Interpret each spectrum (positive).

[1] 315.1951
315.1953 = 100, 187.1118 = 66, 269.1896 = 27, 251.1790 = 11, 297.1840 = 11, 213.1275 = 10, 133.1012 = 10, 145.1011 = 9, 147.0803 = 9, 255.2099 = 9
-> [M+H]+ of C20H26O3; a weak lead is CC(C)c1ccc2c(c1)C(=O)CC1C(C)(C(=O)O)CCCC21C or something close to it. Class: Prenol lipids. RT 6.8 min.
Possible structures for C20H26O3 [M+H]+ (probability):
  0.47 CC(C)c1ccc2c(c1)C(=O)CC1C(C)(C(=O)O)CCCC21C
  0.08 CC(C)c1ccc2c(c1)C(=O)CC1C(C)(OC=O)CCCC21C
  0.06 12-Oxograndiflorenic acid, C=C1CC23CCC4C(C)(C(=O)O)CCCC4(C)C2=CC(=O)C1C3
  0.05 CC(C)c1ccc2c(c1)CC(=O)C1C(C)(C(=O)O)CCCC21C
  0.04 CC(C)c1ccc2c(c1)C(=O)CC1(C)C(C(=O)O)CCCC21C
  0.30 not listed
Peak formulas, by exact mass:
  133.1012 C10H13+
  145.1011 C11H13+
  147.0803 C10H11O+
  187.1118 C13H15O+
  213.1275 C15H17O+
  251.1790 C19H23+
  269.1896 C19H25O+
  297.1840 C20H25O2+
  315.1953 C20H27O3+ (precursor)

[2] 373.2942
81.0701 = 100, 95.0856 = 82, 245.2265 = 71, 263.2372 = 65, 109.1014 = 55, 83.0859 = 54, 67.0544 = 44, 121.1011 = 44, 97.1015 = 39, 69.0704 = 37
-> Tentatively the lipid MG 18:1;O (C21H40O5, [M+H]+). RT 6.8 min.
Peak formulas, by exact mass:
  67.0544 C5H7+
  69.0704 C5H9+
  81.0701 C6H9+
  83.0859 C6H11+
  95.0856 C7H11+
  97.1015 C7H13+
  109.1014 C8H13+
  121.1011 C9H13+
  245.2265 C18H29+
  263.2372 C18H31O+

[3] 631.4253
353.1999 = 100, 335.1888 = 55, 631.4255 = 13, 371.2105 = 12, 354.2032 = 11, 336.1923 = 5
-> Tentative formulas, best first: C34H65O6P2+ (100% of fragment height). RT 6.9 min.

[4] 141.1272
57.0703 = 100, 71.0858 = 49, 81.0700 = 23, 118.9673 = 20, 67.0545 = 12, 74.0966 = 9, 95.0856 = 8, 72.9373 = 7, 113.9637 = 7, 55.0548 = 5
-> The ion is C9H17O+. RT 6.9 min.
Possible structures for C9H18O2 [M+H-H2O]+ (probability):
  0.30 Perlargonic acid, CCCCCCCCC(=O)O
  0.70 not listed
Peak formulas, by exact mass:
  55.0548 C4H7+
  57.0703 C4H9+
  67.0545 C5H7+
  71.0858 C5H11+
  81.0700 C6H9+
  95.0856 C7H11+

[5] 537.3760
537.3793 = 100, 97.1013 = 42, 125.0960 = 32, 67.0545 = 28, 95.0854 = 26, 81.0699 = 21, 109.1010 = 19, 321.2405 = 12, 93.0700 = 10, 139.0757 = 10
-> By mass alone: 139.0757 C8H11O2+, 125.0960 C8H13O+, 109.1010 C8H13+, 97.1013 C7H13+, 95.0854 C7H11+, 93.0700 C7H9+, 81.0699 C6H9+, 67.0545 C5H7+. RT 6.9 min.

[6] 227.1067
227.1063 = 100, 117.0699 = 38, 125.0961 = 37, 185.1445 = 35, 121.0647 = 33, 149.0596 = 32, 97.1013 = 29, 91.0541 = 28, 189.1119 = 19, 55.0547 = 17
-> Ion C15H15O2+, likely [M+H]+ of C15H14O2; structure open. RT 6.9 min.
Possible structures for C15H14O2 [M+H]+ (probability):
  0.29 Pinosylvin methyl ether, COc1cc(O)cc(C=Cc2ccccc2)c1
  0.04 2-methyl-2-phenyl-3H-1-benzofuran-5-ol, CC1(c2ccccc2)Cc2cc(O)ccc2O1
  0.04 4-[(1S)-1-phenylprop-2-enyl]benzene-1,3-diol, C=CC(c1ccccc1)c1ccc(O)cc1O
  0.63 not listed
Peak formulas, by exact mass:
  55.0547 C4H7+
  91.0541 C7H7+
  117.0699 C9H9+
  121.0647 C8H9O+
  149.0596 C9H9O2+
  227.1063 C15H15O2+ (precursor)

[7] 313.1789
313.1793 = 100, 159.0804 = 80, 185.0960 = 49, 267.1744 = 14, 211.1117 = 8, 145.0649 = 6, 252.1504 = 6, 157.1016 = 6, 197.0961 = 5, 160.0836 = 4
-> Ion C20H25O3+, likely [M+H]+ of C20H24O3; structure open. Class: Prenol lipids. RT 6.9 min.
Possible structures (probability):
  0.09 C=C(C)c1ccc2c(c1)C(=O)CC1C(C)(C(=O)O)CCCC21C as [M+H]+ (in silico)
  0.08 15-Hydroxy-7-oxodehydroabietic acid, CC(C)(O)c1ccc2c(c1)C(=O)CC1C(C)(C(=O)O)CCCC21C as [M+H-H2O]+
  0.83 not listed
Peak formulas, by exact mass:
  145.0649 C10H9O+
  157.1016 C12H13+
  159.0804 C11H11O+
  185.0960 C13H13O+
  197.0961 C14H13O+
  211.1117 C15H15O+
  267.1744 C19H23O+
  313.1793 C20H25O3+ (precursor)

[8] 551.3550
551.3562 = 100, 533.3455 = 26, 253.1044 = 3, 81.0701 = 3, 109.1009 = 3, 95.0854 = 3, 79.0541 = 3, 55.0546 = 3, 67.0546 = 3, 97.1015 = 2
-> Tentative composition C29H52NaO8+. RT 7.0 min.
Peak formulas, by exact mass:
  55.0546 C4H7+
  67.0546 C5H7+
  79.0541 C6H7+
  81.0701 C6H9+
  95.0854 C7H11+
  97.1015 C7H13+
  109.1009 C8H13+
  253.1044 C11H18NaO5+
  533.3455 C29H50NaO7+
  551.3562 C29H52NaO8+ (precursor)

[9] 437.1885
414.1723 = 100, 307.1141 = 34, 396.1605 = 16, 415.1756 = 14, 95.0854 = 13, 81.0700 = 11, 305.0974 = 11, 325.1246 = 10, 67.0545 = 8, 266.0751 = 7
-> By mass alone: 95.0854 C7H11+, 81.0700 C6H9+, 67.0545 C5H7+. RT 7.0 min.

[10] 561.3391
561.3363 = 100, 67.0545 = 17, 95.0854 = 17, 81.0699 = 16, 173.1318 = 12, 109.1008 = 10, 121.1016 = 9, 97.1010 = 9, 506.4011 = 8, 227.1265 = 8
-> Tentative composition C30H50NaO8+. RT 7.0 min.
Peak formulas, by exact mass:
  67.0545 C5H7+
  81.0699 C6H9+
  95.0854 C7H11+
  97.1010 C7H13+
  109.1008 C8H13+
  121.1016 C9H13+
  173.1318 C13H17+
  561.3363 C30H50NaO8+ (precursor)

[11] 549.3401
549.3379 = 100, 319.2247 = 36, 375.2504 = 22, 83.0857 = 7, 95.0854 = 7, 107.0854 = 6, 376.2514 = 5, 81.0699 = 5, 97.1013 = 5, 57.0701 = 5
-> By mass alone: 107.0854 C8H11+, 97.1013 C7H13+, 95.0854 C7H11+, 83.0857 C6H11+, 81.0699 C6H9+, 57.0701 C4H9+. RT 7.0 min.

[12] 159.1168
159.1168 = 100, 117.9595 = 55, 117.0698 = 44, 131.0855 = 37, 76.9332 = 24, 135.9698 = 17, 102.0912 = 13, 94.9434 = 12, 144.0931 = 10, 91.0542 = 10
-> The ion is C12H15+. RT 7.0 min.

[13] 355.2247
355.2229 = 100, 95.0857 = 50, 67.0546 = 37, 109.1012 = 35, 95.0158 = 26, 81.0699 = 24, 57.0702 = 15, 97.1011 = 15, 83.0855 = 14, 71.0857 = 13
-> Tentative formulas, best first: C21H32NaO3+ (63% of fragment height). By mass alone: 109.1012 C8H13+, 97.1011 C7H13+, 95.0857 C7H11+, 83.0855 C6H11+, 81.0699 C6H9+, 71.0857 C5H11+, 67.0546 C5H7+, 57.0702 C4H9+. RT 7.1 min.

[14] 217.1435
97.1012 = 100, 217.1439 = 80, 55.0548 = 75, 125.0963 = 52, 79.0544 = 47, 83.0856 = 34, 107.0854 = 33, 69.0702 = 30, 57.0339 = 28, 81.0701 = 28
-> Tentatively the lipid MG 8:0;O (C11H22O5, [M+H-H2O]+). RT 7.1 min.
Peak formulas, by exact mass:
  55.0548 C4H7+
  57.0339 C3H5O+
  69.0702 C5H9+
  79.0544 C6H7+
  81.0701 C6H9+
  83.0856 C6H11+
  97.1012 C7H13+
  107.0854 C8H11+
  125.0963 C8H13O+
  217.1439 C11H21O4+ (precursor)

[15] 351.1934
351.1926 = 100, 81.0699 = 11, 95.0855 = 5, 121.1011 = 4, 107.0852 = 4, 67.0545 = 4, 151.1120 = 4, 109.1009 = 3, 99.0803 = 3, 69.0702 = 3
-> Tentative composition C21H28NaO3+. Another ion of the same compound would help confirm this. RT 7.1 min.
Peak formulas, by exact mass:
  67.0545 C5H7+
  69.0702 C5H9+
  81.0699 C6H9+
  95.0855 C7H11+
  99.0803 C6H11O+
  107.0852 C8H11+
  109.1009 C8H13+
  121.1011 C9H13+
  151.1120 C10H15O+
  351.1926 C21H28NaO3+ (precursor)

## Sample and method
Source given for the study: C57BL/6N
MS platform: Q Exactive
Study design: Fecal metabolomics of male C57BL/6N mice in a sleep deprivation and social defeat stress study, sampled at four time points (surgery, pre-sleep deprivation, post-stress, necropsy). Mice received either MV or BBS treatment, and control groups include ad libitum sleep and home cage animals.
This injection: material: rodent bedding; method: C18 reverse phase, positive mode, Q Exactive; time: surgery; extract: methanol-water (1:1); latitude and longitude as deposited: 42.06 N, 87.67 W
Title: ONR Primary - Stool
MassIVE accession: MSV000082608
